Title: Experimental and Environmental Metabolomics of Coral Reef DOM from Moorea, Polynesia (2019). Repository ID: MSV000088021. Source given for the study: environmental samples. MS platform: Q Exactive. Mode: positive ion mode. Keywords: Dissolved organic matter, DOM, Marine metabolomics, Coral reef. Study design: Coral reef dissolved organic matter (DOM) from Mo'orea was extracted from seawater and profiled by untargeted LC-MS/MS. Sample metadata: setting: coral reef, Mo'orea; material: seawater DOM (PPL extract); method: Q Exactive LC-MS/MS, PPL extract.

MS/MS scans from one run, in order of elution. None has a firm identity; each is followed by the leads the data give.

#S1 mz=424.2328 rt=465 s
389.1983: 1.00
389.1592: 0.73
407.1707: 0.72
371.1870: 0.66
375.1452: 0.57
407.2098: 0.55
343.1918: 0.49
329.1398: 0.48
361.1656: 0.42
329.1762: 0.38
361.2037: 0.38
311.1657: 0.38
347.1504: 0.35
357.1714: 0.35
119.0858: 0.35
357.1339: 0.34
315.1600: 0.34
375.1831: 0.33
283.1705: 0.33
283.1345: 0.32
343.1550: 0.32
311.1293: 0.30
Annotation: Assigned ions: 371.1870 C22H27O5+, 343.1918 C21H27O4+. Likely formula C22H30O7 ([M+NH4]+, ion C22H34NO7+).

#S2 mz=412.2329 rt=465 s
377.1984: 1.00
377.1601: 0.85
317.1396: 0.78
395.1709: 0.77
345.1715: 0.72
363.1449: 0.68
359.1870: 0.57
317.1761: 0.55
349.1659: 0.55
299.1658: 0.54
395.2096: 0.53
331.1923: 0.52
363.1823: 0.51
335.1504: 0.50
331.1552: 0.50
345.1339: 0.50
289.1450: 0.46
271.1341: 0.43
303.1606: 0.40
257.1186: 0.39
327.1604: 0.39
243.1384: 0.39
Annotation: Fragments: 359.1870 C21H27O5+, 349.1659 C19H25O6+, 335.1504 C18H23O6+, 331.1552 C19H23O5+, 317.1761 C19H25O4+, 317.1396 C18H21O5+. Likely formula C21H30O7 ([M+NH4]+, ion C21H34NO7+).

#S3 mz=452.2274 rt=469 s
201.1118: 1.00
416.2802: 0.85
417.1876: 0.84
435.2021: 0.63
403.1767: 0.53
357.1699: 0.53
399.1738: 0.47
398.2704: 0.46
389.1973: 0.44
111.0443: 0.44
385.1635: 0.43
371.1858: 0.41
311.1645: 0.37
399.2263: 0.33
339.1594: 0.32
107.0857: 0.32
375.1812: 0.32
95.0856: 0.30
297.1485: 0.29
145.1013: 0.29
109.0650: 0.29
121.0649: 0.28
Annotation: Fragments: 435.2021 C23H31O8+, 201.1118 C10H17O4+. Ion formula probably C23H34NO8+.

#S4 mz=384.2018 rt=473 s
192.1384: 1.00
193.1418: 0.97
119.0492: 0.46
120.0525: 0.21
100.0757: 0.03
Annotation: Ion formula C19H30NO7+; adduct and structure open. This scan alone may not settle the call.

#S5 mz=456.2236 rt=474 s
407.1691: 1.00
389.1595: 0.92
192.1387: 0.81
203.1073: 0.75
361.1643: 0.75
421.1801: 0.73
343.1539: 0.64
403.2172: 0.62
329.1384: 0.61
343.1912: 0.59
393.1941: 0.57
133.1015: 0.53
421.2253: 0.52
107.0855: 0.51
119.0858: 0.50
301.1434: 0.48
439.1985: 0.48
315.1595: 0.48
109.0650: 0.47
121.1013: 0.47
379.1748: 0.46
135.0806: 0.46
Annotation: Peaks explained: 389.1595 C21H25O7+, 361.1643 C20H25O6+, 203.1073 C13H15O2+, 192.1387 C12H18NO+. Ion formula probably C22H34NO9+.

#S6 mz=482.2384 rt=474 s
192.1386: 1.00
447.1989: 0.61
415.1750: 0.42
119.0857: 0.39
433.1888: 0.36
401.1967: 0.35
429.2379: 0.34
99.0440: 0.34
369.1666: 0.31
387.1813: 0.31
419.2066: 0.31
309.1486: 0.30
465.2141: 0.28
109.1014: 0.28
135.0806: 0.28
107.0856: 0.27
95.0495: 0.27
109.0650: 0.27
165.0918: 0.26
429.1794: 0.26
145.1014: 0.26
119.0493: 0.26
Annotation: Assigned ions: 415.1750 C23H27O7+, 192.1386 C12H18NO+. Ion formula probably C24H36NO9+.

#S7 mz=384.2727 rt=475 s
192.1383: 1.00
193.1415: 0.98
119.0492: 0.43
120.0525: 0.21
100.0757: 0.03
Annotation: Ion formula probably C24H35N2O2+. The selected precursor is its M+1 isotope peak.

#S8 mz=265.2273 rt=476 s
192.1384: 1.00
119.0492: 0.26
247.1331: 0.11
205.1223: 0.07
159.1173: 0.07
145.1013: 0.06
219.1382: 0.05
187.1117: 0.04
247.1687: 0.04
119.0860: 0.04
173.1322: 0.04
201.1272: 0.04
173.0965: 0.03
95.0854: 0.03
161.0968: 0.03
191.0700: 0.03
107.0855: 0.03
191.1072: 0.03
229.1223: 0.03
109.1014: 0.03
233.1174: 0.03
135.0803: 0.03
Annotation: Ion formula probably C16H29N2O+. This spectrum alone may not be enough to confirm it.

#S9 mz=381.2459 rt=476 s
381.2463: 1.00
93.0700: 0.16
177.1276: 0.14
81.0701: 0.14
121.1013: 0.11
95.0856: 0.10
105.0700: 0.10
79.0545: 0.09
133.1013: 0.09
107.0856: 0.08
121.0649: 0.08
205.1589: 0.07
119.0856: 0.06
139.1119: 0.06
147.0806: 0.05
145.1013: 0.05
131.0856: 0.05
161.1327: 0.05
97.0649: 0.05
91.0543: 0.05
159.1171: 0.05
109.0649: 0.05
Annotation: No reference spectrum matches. Ranked ion formulas (unconfirmed): C22H37O3S+, score 0.57. If C22H37O3S+: main product ions: 177.1276 C12H17O+, 93.0700 C7H9+.

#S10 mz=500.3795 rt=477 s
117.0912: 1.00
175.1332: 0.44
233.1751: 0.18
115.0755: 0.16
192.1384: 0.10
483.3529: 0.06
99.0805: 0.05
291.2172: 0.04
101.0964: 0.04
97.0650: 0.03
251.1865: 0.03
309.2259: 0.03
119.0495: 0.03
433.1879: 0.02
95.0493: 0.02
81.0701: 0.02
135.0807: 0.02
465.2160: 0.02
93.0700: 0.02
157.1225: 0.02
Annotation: Fragment formulas: 175.1332 C9H19O3+, 117.0912 C6H13O2+. [M+NH4]+ of C24H50O9, probably PPG (8), CC(O)COC(C)COC(C)COC(C)COC(C)COC(C)COC(C)COC(C)CO. Likely class: Organooxygen compounds.
Structure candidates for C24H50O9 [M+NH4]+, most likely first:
PPG (8), CC(O)COC(C)COC(C)COC(C)COC(C)COC(C)COC(C)COC(C)CO 0.75
OCCCOCCCOCCCOCCCOCCCOCCCOCCCOCCCO 0.05
CC(O)COC(C)COC(C)COC(C)COCC(C)OCC(C)OCC(C)OCC(C)O 0.04
not listed 0.16

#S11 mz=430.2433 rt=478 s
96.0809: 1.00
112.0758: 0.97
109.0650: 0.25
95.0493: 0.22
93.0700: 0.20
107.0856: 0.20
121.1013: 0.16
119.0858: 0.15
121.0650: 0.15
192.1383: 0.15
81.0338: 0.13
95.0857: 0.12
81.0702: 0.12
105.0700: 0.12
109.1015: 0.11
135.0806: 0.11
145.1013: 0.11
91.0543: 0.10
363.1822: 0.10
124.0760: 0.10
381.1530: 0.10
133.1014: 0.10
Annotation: Ion formula probably C21H36NO8+. This scan alone may not settle the call.

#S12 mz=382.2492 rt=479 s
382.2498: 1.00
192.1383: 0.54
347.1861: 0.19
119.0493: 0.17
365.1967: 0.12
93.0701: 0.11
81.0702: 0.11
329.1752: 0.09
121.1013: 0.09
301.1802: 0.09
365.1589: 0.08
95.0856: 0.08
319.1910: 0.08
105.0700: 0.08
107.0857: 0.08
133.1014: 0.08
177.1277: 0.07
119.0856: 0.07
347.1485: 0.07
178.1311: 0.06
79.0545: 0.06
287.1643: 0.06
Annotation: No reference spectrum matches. No confident formula. By mass alone: 121.1013 C9H13+, 105.0700 C8H9+, 95.0856 C7H11+, 93.0701 C7H9+, 81.0702 C6H9+.

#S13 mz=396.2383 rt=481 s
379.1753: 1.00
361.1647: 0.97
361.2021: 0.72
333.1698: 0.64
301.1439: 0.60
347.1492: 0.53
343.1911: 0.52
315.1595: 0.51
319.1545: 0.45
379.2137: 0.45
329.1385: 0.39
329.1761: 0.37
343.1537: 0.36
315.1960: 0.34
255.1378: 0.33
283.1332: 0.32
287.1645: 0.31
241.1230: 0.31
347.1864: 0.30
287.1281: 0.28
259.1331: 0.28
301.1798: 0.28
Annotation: Fragment formulas: 361.2021 C21H29O5+, 343.1911 C21H27O4+, 333.1698 C19H25O5+, 301.1439 C18H21O4+. Likely formula C21H30O6 ([M+NH4]+, ion C21H34NO6+).

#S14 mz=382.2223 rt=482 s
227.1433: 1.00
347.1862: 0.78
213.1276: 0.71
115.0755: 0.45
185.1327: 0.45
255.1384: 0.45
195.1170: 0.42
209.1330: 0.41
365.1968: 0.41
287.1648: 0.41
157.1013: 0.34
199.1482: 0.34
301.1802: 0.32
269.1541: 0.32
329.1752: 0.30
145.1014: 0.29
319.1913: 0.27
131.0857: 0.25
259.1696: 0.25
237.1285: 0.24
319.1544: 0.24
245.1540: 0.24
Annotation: Main product ions: 347.1862 C20H27O5+, 255.1384 C17H19O2+, 185.1327 C14H17+, 115.0755 C6H11O2+. Likely formula C20H28O6 ([M+NH4]+, ion C20H32NO6+).

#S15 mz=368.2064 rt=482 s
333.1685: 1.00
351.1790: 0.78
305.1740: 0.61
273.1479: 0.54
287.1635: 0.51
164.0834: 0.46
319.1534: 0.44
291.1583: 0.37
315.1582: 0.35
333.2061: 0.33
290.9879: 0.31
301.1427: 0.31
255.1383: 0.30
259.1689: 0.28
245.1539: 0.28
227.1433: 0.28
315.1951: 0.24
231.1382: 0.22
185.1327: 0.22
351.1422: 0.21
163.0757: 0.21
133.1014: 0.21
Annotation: Fragments: 259.1689 C17H23O2+, 255.1383 C17H19O2+, 245.1539 C16H21O2+, 231.1382 C15H19O2+, 227.1433 C16H19O+, 185.1327 C14H17+. Likely formula C19H26O6 ([M+NH4]+, ion C19H30NO6+).
